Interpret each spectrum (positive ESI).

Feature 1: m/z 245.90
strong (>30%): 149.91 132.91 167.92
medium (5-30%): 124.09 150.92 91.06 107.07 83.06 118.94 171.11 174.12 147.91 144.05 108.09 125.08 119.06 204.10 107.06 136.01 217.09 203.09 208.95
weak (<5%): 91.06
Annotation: Likely inorganic or metal-containing ion. Retention time: 3.2 min.

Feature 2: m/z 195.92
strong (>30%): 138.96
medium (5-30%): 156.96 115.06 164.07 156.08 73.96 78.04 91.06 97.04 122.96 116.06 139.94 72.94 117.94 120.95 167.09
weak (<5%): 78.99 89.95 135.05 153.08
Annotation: Likely inorganic or metal-containing ion. A better scan would help confirm this. Retention time: 3.4 min.

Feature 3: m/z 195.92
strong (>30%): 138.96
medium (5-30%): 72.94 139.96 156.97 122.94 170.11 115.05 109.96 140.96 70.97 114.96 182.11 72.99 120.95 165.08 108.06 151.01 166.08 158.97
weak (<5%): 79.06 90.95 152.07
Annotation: Likely inorganic or metal-containing ion. Retention time: 3.5 min.

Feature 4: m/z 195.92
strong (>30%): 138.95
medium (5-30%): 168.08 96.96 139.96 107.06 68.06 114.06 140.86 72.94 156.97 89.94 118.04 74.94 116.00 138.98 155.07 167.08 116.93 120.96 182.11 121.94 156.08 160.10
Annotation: Likely inorganic or metal-containing ion. A better scan would help confirm this. Retention time: 3.4 min.

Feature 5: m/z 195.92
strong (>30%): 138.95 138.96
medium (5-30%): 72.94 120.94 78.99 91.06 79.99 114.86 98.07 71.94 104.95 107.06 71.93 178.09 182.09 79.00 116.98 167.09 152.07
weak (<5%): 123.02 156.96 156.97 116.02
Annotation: Likely inorganic or metal-containing ion. A better scan would help confirm this. Retention time: 3.1 min.

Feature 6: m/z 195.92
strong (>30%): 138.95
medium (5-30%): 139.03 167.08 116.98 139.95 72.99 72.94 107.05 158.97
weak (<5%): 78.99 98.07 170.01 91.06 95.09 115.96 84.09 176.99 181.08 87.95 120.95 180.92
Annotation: Likely inorganic or metal-containing ion. A better scan would help confirm this. Retention time: 3.6 min.

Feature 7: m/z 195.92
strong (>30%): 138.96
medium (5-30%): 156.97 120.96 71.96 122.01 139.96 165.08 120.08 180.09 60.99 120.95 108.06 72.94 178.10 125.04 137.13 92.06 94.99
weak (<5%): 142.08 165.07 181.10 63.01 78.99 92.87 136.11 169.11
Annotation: Likely inorganic or metal-containing ion. A better scan would help confirm this. Retention time: 3.1 min.

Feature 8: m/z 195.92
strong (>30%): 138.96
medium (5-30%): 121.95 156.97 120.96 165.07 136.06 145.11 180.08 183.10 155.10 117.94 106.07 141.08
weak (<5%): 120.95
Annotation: Likely inorganic or metal-containing ion. Retention time: 3.6 min.
